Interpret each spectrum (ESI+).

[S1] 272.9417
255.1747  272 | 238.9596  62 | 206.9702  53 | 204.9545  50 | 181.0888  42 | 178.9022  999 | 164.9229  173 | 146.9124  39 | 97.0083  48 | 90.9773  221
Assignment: Reads as inorganic or metal-containing ion. The spectrum may be mixed. tR 32.4 min. Collision energy 27.5.

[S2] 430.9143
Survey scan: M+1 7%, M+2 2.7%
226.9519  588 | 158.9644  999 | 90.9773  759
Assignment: Probably not a sample metabolite as such: salt cluster ion, C6H6O12Na7+. tR 32.5 min. Collision energy 27.5.

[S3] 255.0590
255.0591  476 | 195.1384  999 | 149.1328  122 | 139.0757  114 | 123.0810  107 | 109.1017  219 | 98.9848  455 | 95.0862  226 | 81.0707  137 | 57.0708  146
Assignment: No formula scored well. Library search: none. The spectrum may be mixed. tR 32.5 min. Collision energy 27.5.

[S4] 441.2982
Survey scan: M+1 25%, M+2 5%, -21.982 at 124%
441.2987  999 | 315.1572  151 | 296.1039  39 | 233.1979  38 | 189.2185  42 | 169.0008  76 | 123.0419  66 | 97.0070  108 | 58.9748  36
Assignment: Ion formula C26H42NaO4+; adduct and structure open. This ion alone may not settle the call. tR 32.5 min. Collision energy 27.5.

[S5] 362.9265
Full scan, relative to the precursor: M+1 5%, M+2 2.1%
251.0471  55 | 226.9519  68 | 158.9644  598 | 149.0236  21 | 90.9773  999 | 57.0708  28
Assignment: Probably not a sample metabolite as such: salt cluster ion, C5H5O10Na6+. tR 32.5 min. Collision energy 27.5.

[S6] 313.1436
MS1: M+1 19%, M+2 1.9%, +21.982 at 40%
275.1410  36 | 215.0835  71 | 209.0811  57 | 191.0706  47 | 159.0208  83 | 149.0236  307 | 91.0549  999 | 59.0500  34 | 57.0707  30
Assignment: Likely Benzyl butyl phthalate, CCCCOC(=O)c1ccccc1C(=O)OCc1ccccc1 or a close isomer (C19H20O4, [M+H]+). tR 32.5 min. Collision energy 27.5.
Chance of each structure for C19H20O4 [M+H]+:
Benzyl butyl phthalate, CCCCOC(=O)c1ccccc1C(=O)OCc1ccccc1, p=0.83
something else, p=0.17
Annotated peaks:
209.0811 C11H13O4+
191.0706 C11H11O3+
149.0236 C8H5O3+
91.0549 C7H7+

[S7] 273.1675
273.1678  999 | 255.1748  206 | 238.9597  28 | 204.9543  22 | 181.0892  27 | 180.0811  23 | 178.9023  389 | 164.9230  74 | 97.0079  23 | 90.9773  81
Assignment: Ion formula C12H26NaO5+; adduct and structure open. This ion alone may not settle the call. The spectrum may be mixed. tR 32.5 min. Collision energy 27.5.

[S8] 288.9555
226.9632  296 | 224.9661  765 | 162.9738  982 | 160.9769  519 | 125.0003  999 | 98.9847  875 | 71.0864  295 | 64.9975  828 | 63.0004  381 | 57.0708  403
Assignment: No formula scored well. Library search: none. The spectrum may be mixed. tR 32.5 min. Collision energy 27.5.

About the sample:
Species: Homo sapiens
Instrument: Thermo Q Exactive Orbitrap
Study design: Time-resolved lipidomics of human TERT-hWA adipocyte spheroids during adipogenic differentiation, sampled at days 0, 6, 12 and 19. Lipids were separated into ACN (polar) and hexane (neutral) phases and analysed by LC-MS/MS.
Time: day 6
Method: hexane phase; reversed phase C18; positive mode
Treatment: adipogenic differentiation cocktail
Material: Adipocyte spheroids
Extract: hexane phase
Strain: TERT-hWA
Study: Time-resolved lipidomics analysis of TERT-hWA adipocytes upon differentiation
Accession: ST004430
